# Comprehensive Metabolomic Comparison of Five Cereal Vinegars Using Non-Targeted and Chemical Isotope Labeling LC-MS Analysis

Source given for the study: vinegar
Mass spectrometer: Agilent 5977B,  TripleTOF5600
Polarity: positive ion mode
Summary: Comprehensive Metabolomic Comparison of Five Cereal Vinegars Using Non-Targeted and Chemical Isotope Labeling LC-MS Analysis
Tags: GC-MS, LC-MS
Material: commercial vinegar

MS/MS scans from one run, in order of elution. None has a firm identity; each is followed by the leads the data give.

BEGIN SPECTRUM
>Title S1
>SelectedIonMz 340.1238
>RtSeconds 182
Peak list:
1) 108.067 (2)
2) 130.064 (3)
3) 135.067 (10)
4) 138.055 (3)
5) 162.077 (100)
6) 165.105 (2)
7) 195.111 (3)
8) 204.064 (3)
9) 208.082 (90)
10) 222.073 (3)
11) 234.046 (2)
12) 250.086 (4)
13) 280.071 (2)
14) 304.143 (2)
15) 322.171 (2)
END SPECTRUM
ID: Ion C13H18N5O6+, likely [M+H]+ of C13H17N5O6; structure open. Likely class: Purine nucleosides. (p = 0.76).
Candidates for C13H17N5O6 [M+H]+, with the chance of each: 0.16 Loxoribine, C=CCn1c(=O)n(C2OC(CO)C(O)C2O)c2nc(N)nc(O)c21; 0.03 O=C(O)CNCc1ncnc2c1ncn2C1OC(CO)C(O)C1O; 0.81 not listed

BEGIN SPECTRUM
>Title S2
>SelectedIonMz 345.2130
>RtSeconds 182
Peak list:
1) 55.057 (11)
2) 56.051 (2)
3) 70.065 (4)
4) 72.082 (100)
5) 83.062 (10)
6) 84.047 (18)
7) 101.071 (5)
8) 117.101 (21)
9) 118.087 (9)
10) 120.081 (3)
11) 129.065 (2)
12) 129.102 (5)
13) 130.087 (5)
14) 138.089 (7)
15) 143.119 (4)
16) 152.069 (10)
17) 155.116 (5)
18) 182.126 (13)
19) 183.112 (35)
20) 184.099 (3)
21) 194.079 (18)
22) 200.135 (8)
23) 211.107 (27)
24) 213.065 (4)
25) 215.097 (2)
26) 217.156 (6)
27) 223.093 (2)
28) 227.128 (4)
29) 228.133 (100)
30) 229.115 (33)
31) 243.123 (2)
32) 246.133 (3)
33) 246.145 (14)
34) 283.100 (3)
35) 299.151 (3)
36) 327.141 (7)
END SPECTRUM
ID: Ion formula C15H29N4O5+; adduct and structure open. A better scan would help confirm this.

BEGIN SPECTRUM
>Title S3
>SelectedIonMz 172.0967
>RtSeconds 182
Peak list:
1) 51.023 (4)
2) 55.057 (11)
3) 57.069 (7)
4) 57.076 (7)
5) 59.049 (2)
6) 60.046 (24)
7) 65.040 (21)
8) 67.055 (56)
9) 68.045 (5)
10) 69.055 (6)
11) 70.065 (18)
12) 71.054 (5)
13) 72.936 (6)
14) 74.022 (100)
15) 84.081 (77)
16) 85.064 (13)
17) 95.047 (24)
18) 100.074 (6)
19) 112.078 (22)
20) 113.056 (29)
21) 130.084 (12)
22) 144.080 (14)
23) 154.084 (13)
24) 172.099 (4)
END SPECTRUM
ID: Tentative composition C8H14NO3+. The call may need more than this one scan. Some main peaks are unassigned, so the spectrum may be mixed.

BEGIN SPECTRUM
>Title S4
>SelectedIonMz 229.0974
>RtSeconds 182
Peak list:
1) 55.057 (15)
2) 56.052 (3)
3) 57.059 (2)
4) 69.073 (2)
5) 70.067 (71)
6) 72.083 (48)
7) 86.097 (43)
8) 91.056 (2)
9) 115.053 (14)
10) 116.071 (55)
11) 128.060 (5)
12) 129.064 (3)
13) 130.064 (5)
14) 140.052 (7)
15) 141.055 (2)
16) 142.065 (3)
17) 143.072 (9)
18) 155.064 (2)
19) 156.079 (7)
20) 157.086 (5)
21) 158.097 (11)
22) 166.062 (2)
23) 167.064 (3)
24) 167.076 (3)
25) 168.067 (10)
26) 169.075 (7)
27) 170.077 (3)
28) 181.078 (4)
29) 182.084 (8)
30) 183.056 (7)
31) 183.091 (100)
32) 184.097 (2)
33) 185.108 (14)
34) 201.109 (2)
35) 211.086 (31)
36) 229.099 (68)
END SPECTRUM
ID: Ion C13H13N2O2+, likely [M+H]+ of C13H12N2O2; structure open.

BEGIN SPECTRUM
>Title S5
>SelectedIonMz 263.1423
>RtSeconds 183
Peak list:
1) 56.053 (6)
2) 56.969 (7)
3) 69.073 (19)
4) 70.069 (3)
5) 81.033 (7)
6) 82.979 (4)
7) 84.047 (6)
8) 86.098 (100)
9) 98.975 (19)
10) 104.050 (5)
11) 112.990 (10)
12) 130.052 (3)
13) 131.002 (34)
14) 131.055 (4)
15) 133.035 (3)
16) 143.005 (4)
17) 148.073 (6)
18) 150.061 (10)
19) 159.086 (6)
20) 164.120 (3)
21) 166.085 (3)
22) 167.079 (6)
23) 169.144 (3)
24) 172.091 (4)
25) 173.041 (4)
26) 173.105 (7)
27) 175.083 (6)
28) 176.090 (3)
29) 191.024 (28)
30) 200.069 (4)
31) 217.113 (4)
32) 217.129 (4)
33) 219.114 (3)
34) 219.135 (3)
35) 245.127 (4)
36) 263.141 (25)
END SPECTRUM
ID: Ion C11H23N2O3S+, likely [M+H]+ of C11H22N2O3S; structure open.

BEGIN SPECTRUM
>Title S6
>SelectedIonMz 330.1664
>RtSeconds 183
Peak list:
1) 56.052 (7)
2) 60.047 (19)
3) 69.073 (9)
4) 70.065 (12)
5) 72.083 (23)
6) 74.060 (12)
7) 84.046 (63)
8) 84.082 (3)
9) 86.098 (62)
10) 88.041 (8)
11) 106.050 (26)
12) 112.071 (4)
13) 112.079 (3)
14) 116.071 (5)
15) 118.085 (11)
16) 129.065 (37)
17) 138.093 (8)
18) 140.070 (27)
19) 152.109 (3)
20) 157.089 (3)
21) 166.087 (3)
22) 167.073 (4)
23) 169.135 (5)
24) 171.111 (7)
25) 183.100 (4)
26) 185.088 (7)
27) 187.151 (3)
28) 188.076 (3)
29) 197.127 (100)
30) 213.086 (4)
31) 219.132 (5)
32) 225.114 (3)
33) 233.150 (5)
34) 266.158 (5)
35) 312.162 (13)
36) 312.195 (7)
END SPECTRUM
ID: Ion formula C14H24N3O6+; adduct and structure open. (p = 0.96).
Candidates, with the chance of each: 0.09 Glu-Ile-Ser, CCC(C)C(NC(=O)C(N)CCC(=O)O)C(=O)NC(CO)C(=O)O as [M+H-H2O]+; 0.06 CCC(C)C(NC(=O)C1CCC(=O)N1)C(=O)NC(CO)C(=O)O as [M+H]+ (in silico); 0.85 not listed
Assigned peaks: 233.150 C10H21N2O4+; 140.070 C7H10NO2+; 138.093 C8H12NO+; 129.065 C5H9N2O2+; 116.071 C5H10NO2+; 106.050 C3H8NO3+; 88.041 C3H6NO2+; 86.098 C5H12N+; 84.046 C4H6NO+; 74.060 C3H8NO+; 70.065 C4H8N+

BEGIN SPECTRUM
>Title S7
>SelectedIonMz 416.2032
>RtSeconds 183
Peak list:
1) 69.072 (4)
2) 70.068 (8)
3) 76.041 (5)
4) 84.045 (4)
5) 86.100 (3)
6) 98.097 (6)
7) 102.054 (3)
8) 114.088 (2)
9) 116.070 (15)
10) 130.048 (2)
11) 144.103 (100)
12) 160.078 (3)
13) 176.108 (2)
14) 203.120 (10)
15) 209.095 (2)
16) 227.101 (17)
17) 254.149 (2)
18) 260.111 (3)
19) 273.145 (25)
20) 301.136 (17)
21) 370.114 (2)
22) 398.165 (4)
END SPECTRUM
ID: Tentative composition C18H30N3O8+. (p = 0.61).
Assigned peaks: 273.145 C12H21N2O5+; 144.103 C7H14NO2+; 116.070 C5H10NO2+; 98.097 C6H12N+; 84.045 C4H6NO+

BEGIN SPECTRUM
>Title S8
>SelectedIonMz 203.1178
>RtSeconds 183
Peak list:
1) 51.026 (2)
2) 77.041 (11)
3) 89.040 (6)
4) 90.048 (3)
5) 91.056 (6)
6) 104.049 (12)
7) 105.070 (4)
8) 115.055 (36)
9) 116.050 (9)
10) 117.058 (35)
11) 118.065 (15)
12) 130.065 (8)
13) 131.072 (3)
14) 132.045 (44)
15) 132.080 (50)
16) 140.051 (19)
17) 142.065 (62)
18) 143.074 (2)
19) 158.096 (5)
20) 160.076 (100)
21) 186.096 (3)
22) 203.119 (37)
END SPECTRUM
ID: [M+H]+ of C12H14N2O; a weak lead is 2'-methylspiro[1H-indole-3,3'-pyrrolidine]-2-one, CC1NCCC12C(=O)Nc1ccccc12 or something close to it. (p = 0.51).
Candidates for C12H14N2O [M+H]+, with the chance of each: 0.38 2'-methylspiro[1H-indole-3,3'-pyrrolidine]-2-one, CC1NCCC12C(=O)Nc1ccccc12; 0.62 not listed
Assigned peaks: 203.119 precursor; 160.076 C10H10NO+; 158.096 C11H12N+; 142.065 C10H8N+; 140.051 C10H6N+; 132.080 C9H10N+; 132.045 C8H6NO+; 130.065 C9H8N+; 118.065 C8H8N+; 117.058 C8H7N+•; 116.050 C8H6N+; 115.055 C9H7+; 104.049 C7H6N+; 89.040 C7H5+

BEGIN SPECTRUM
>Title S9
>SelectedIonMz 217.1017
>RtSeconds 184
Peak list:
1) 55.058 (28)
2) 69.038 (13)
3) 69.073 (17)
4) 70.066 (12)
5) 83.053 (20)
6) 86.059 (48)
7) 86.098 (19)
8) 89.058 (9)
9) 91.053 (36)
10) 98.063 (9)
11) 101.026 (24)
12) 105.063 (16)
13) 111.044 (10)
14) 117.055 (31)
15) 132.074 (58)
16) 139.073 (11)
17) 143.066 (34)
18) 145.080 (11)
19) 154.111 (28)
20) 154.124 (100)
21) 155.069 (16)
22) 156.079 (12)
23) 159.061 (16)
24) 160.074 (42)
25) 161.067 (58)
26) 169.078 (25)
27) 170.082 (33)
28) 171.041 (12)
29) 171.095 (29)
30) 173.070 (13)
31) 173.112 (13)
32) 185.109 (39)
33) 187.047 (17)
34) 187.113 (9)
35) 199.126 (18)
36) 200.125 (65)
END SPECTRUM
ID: Neutral losses: CO2 to 173.112. Small ions: 154.124 C9H16NO+, 86.098 C5H12N+, 70.066 C4H8N+.

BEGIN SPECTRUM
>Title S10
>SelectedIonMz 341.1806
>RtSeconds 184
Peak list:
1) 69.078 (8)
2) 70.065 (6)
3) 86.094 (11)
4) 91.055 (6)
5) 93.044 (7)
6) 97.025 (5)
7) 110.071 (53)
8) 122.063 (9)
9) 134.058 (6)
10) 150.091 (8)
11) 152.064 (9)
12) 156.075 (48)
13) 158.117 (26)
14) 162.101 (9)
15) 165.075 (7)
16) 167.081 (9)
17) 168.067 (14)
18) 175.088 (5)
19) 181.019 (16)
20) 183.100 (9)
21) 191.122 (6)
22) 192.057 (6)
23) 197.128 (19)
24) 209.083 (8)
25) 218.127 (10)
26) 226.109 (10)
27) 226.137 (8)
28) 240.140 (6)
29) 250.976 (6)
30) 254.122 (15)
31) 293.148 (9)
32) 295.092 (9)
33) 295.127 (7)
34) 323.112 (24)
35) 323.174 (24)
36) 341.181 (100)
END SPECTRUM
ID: Ion C15H25N4O5+, likely [M+H]+ of C15H24N4O5; structure open. A better scan would help confirm this. (p = 0.87).
Candidates for C15H24N4O5 [M+H]+, with the chance of each: 0.05 CCC(C)C(NC(=O)C(C)O)C(=O)NC(Cc1cnc[nH]1)C(=O)O (in silico); 0.05 CC(C)CC(NC(=O)C(C)O)C(=O)NC(Cc1cnc[nH]1)C(=O)O (in silico); 0.90 not listed
Assigned peaks: 341.181 precursor; 323.174 C15H23N4O4+; 226.109 C11H16NO4+; 209.083 C12H9N4+; 197.128 C10H17N2O2+; 183.100 C8H13N3O2+•; 175.088 C10H11N2O+; 168.067 C11H8N2+•; 167.081 C8H11N2O2+; 165.075 C6H13O5+; 152.064 C12H8+•; 110.071 C5H8N3+; 93.044 C5H5N2+; 91.055 C7H7+; 70.065 C4H8N+

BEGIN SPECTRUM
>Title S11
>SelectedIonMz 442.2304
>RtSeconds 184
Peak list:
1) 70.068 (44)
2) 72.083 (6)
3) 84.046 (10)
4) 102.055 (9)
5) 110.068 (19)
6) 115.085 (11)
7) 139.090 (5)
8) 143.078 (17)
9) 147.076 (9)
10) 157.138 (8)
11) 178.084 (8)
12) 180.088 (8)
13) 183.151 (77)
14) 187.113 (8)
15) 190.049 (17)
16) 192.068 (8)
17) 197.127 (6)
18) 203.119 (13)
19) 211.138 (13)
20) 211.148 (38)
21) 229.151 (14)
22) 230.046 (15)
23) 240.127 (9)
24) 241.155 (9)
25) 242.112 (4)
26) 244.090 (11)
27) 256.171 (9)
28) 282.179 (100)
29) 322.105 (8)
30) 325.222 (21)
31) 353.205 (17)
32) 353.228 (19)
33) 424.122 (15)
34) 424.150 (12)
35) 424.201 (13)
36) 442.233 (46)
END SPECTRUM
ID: Small ions: 147.076 C5H11N2O3+, 102.055 C4H8NO2+.

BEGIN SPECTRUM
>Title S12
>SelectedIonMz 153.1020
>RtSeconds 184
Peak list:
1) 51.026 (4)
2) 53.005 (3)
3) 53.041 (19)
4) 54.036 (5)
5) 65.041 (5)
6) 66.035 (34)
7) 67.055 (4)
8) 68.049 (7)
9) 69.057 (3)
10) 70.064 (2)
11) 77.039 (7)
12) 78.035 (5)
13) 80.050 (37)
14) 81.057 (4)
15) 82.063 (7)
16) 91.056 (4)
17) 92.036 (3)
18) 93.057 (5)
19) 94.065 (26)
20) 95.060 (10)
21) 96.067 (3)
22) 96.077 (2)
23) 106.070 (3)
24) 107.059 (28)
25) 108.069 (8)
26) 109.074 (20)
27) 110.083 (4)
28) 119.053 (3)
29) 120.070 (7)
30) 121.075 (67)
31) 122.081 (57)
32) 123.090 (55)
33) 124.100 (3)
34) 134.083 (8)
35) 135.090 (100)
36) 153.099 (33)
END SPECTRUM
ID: Tentative composition C8H13N2O+. The call may need more than this one scan.

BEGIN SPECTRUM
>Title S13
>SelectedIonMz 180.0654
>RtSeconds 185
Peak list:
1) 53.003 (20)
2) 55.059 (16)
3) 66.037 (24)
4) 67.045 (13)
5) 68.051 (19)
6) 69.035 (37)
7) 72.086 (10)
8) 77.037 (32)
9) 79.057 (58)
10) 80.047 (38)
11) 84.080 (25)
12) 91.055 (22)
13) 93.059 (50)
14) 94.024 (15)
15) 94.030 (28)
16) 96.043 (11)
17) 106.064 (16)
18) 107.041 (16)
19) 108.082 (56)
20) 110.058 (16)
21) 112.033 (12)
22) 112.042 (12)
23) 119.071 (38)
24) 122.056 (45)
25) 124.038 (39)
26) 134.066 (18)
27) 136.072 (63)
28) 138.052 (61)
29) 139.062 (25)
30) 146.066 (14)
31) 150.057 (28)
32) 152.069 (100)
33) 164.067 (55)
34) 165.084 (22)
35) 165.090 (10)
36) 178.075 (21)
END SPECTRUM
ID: Ion formula C9H10NO3+; adduct and structure open. Another ion of the same compound would help confirm this.

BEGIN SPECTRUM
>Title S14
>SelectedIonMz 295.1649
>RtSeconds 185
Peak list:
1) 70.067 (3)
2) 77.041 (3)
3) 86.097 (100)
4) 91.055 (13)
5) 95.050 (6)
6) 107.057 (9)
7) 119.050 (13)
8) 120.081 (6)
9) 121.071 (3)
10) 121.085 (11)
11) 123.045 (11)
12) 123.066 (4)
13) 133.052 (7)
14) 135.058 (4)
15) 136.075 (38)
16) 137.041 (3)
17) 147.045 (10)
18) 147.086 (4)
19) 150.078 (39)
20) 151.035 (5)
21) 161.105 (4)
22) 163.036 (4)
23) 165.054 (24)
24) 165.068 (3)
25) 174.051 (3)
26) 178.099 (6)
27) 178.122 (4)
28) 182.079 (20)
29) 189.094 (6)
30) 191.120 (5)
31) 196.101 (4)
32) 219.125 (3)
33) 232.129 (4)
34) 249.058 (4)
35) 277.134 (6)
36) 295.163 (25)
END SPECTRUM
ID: Likely H-Leu-Tyr-OH, CC(C)CC(N)C(=O)NC(Cc1ccc(O)cc1)C(=O)O or a close isomer (C15H22N2O4, [M+H]+). (p = 0.81).
Candidates for C15H22N2O4 [M+H]+, with the chance of each: 0.50 H-Leu-Tyr-OH, CC(C)CC(N)C(=O)NC(Cc1ccc(O)cc1)C(=O)O; 0.23 Ile-Tyr, CCC(C)C(N)C(=O)NC(Cc1ccc(O)cc1)C(=O)O; 0.05 2-(6-aminohexanoylamino)-3-(4-hydroxyphenyl)propanoic acid, NCCCCCC(=O)NC(Cc1ccc(O)cc1)C(=O)O; 0.22 not listed
Assigned peaks: 295.163 precursor; 191.120 C11H15N2O+; 165.054 C9H9O3+; 147.045 C9H7O2+; 136.075 C8H10NO+; 123.045 C7H7O2+; 121.085 C5H13O3+; 120.081 C8H10N+; 119.050 C8H7O+; 95.050 C6H7O+; 91.055 C7H7+; 86.097 C5H12N+

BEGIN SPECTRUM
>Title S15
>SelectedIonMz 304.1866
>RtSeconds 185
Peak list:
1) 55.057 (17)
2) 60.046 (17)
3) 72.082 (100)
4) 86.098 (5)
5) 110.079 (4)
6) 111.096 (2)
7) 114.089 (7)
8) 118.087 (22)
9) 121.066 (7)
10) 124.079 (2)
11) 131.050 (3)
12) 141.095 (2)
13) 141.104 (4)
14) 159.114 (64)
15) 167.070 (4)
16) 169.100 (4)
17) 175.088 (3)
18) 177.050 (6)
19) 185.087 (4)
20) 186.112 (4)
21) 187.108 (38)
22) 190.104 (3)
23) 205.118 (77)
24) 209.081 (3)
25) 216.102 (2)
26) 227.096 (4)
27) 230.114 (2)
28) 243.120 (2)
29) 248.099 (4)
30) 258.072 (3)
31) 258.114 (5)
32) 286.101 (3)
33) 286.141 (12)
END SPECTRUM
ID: Ion C13H26N3O5+, likely [M+H]+ of C13H25N3O5; structure open. (p = 0.96).
Candidates for C13H25N3O5 [M+H]+, with the chance of each: 0.49 Val-Ser-Val, CC(C)C(N)C(=O)NC(CO)C(=O)NC(C(=O)O)C(C)C; 0.51 not listed
Assigned peaks: 205.118 C8H17N2O4+; 187.108 C8H15N2O3+; 186.112 C9H16NO3+; 177.050 C5H9N2O5+; 159.114 C7H15N2O2+; 121.066 C8H9O+; 118.087 C5H12NO2+; 86.098 C5H12N+
